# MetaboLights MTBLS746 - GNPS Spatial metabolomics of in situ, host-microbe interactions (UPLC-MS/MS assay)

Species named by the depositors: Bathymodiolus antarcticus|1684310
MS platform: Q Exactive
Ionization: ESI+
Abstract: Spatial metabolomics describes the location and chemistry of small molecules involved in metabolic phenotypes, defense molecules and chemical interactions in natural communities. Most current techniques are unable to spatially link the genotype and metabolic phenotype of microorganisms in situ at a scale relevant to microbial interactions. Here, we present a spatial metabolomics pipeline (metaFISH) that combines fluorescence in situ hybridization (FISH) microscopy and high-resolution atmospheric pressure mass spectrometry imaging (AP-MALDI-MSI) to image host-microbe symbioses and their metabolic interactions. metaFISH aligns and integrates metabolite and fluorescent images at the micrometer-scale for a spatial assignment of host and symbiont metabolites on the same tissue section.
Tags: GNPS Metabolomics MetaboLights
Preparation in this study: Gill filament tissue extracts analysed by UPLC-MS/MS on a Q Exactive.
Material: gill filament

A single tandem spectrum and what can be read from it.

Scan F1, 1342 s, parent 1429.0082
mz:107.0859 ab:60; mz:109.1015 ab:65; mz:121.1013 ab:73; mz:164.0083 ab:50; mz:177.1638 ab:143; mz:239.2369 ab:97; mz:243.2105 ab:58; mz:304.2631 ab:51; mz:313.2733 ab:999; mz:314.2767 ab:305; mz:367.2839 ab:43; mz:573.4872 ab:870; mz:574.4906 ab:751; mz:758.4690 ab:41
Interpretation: Fragments with one fitting formula: 121.1013 C9H13+, 109.1015 C8H13+, 107.0859 C8H11+.
